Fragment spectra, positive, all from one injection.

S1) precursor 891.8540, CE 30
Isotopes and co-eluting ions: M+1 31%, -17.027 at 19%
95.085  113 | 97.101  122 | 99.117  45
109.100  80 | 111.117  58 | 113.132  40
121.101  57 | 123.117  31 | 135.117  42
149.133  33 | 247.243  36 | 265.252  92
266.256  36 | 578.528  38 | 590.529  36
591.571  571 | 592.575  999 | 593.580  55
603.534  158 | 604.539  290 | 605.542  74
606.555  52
The ion is C57H112NO5+. The selected precursor is its M+1 isotope peak. RT = 1295 s

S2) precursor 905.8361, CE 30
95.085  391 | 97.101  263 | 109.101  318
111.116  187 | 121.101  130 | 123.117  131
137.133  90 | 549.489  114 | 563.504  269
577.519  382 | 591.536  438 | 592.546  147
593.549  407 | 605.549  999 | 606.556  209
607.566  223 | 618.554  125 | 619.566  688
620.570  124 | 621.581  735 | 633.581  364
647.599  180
Tentative composition C57H110NO6+. The spectrum may be mixed. RT = 1295 s

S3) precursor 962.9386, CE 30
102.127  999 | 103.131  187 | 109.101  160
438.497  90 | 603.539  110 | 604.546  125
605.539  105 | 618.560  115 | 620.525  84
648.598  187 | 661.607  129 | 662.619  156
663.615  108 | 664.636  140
Small ions: 109.101 C8H13+, 102.127 C6H16N+. Formula: undetermined. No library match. The spectrum may be mixed. RT = 1295 s

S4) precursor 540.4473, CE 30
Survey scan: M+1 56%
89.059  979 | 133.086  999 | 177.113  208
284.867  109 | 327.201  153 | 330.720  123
[M+NH4]+ of C28H58O8; a weak lead is CCCCCCCCCCCCCCOCCOCCOCCOCCOCCOCCOCCO or something close to it. Class: Organooxygen compounds. RT = 1295 s.
Candidates for C28H58O8 [M+NH4]+, with the chance of each: CCCCCCCCCCCCCCOCCOCCOCCOCCOCCOCCOCCO (0.59) | other (0.41)
Peaks: 327.201 C14H31O8+

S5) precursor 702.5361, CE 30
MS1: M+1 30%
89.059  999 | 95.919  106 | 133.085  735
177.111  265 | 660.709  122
Likely formula C35H72O12 ([M+NH4]+, ion C35H76NO12+). Class: Organooxygen compounds. RT = 1295 s.
Candidates for C35H72O12 [M+NH4]+, with the chance of each: CCCCCCCCCCCCCOCCOCCOCCOCCOCCOCCOCCOCCOCCOCCOCCO (0.49) | CC(C)CCCCCCCCCCOCCOCCOCCOCCOCCOCCOCCOCCOCCOCCOCCO (0.03) | other (0.48)
Peaks: 177.111 C8H17O4+ | 133.085 C6H13O3+ | 89.059 C4H9O2+

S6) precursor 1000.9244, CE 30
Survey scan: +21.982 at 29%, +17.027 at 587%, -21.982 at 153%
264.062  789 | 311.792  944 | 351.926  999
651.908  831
Tentative composition C64H122NO6+. A better scan would help confirm this. Some main peaks are unassigned, so the spectrum may be mixed. RT = 1293 s

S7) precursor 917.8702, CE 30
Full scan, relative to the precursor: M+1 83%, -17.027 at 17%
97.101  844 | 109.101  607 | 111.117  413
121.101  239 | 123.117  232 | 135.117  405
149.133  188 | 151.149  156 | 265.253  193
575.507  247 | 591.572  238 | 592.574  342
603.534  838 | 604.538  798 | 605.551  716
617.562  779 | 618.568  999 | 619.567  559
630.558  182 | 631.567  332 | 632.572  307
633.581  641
Tentative composition C59H114NO5+. The selected precursor is its M+1 isotope peak. RT = 1295 s

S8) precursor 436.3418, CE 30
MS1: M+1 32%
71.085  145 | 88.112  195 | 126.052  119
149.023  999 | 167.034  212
Likely formula C26H42O4 ([M+NH4]+, ion C26H46NO4+). Class: Benzene and substituted derivatives. RT = 1293 s.
Candidates for C26H42O4 [M+NH4]+, with the chance of each: Dinonyl phthalate, CCCCCCCCCOC(=O)c1ccccc1C(=O)OCCCCCCCCC (0.11) | Octyl decyl phthalate, CCCCCCCCCCOC(=O)c1ccccc1C(=O)OCCCCCCCC (0.05) | 1-O-heptyl 2-O-undecyl benzene-1,2-dicarboxylate, CCCCCCCCCCCOC(=O)c1ccccc1C(=O)OCCCCCCC (0.04) | bis(2-ethylheptyl) benzene-1,2-dicarboxylate, CCCCCC(CC)COC(=O)c1ccccc1C(=O)OCC(CC)CCCCC (0.03) | other (0.77)
Peaks: 167.034 C8H7O4+ | 149.023 C8H5O3+ | 71.085 C5H11+

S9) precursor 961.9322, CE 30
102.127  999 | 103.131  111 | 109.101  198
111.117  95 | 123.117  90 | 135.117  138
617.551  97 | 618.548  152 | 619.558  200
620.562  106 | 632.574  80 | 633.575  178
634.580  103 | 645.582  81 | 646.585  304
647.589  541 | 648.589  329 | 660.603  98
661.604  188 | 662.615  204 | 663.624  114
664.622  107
Small ions: 135.117 C10H15+, 111.117 C8H15+, 109.101 C8H13+, 102.127 C6H16N+. Formula: undetermined. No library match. The spectrum may be mixed. RT = 1292 s

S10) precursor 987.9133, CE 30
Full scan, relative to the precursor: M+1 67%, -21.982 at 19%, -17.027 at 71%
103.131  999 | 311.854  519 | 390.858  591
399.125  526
Tentative composition C63H120NO6+. The selected precursor is its M+1 isotope peak. RT = 1293 s

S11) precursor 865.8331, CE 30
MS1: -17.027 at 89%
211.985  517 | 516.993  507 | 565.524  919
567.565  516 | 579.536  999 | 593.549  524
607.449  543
Tentative composition C54H109N2O5+. Another ion of the same compound would help confirm this. RT = 1294 s

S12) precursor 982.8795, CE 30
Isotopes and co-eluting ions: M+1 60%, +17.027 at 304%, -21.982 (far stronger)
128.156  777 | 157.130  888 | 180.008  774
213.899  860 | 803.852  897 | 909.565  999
Tentative composition C63H116NO6+. Some main peaks are unassigned, so the spectrum may be mixed. RT = 1295 s

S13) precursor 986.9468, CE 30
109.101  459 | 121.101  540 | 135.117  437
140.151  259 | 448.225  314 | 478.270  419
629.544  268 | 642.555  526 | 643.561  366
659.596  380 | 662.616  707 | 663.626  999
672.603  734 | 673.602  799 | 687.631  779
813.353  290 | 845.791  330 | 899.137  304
Tentative composition C64H124NO5+. Another ion of the same compound would help confirm this. The spectrum may be mixed. RT = 1293 s

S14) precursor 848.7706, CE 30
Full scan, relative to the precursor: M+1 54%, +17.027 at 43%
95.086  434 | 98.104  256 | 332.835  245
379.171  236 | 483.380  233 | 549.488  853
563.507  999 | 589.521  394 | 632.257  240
The ion is C53H102NO6+. A better scan would help confirm this. RT = 1296 s

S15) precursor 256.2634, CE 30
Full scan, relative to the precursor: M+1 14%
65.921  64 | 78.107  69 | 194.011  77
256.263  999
Tentative composition C16H34NO+. Possibly formed in the source. RT = 1294 s

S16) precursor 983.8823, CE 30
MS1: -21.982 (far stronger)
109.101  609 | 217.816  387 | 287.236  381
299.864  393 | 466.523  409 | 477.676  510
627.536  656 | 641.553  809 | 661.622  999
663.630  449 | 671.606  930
Tentative composition C63H116NO6+. The selected precursor is its M+1 isotope peak. RT = 1295 s

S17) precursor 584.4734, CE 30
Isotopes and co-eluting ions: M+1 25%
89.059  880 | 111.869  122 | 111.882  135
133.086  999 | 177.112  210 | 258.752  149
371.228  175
[M+NH4]+ of C30H62O9; a weak lead is CCCCCCCCCCCCCCOCCOCCOCCOCCOCCOCCOCCOCCO or something close to it. Class: Organooxygen compounds. RT = 1294 s.
Candidates for C30H62O9 [M+NH4]+, with the chance of each: CCCCCCCCCCCCCCOCCOCCOCCOCCOCCOCCOCCOCCO (0.60) | other (0.40)
Peaks: 177.112 C8H17O4+ | 133.086 C6H13O3+ | 89.059 C4H9O2+

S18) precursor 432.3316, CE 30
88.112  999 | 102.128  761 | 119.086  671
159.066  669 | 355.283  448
Tentative composition C23H46NO6+. A better scan would help confirm this. RT = 1292 s.
Peaks: 355.283 C21H39O4+ (loss of C2H7NO2) | 159.066 C7H11O4+ | 119.086 C9H11+

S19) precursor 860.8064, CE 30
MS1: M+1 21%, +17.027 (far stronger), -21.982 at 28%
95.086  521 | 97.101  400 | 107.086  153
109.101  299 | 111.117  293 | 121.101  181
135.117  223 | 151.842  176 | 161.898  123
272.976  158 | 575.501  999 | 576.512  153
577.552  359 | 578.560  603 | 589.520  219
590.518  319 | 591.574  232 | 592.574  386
Tentative composition C55H106NO5+. RT = 1294 s.
Peaks: 575.501 C37H67O4+ | 135.117 C10H15+ | 121.101 C9H13+ | 111.117 C8H15+ | 109.101 C8H13+ | 107.086 C8H11+ | 97.101 C7H13+ | 95.086 C7H11+

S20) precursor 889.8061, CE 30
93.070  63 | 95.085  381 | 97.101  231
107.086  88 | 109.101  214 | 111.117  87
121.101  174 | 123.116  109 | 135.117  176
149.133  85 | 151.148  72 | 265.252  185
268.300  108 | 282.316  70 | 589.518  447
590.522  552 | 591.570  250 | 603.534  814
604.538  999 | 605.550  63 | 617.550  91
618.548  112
The ion is C56H106NO6+. Class: Glycerolipids. The selected precursor is its M+1 isotope peak. The spectrum may be mixed. RT = 1294 s

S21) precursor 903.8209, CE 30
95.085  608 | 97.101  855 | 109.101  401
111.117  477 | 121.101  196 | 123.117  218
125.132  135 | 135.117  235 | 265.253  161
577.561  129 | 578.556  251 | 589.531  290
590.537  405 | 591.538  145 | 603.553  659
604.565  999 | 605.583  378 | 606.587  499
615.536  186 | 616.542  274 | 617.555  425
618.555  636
The ion is C57H108NO6+. Class: Glycerolipids. The selected precursor is its M+1 isotope peak. The spectrum may be mixed. RT = 1293 s

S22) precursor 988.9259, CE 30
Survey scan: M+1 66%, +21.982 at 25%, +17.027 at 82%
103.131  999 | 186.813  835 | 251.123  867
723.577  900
Tentative composition C63H122NO6+. A better scan would help confirm this. Some main peaks are unassigned, so the spectrum may be mixed. RT = 1293 s

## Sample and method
Source: Caenorhabditis elegans
Acquired on: Thermo Orbitrap ID-X Tribrid
Sample: time: day 1 adult; method: positive mode lipidomics, C18; genotype: wild type; medium: NGM plates with OP50, 51 mM NaCl; material: whole worms (day 1 adults); chromatography: Reversed phase; Thermo Accucore Vanquish C18+ UHPLC (100 x 2.1mm, 1.5um)
Dataset: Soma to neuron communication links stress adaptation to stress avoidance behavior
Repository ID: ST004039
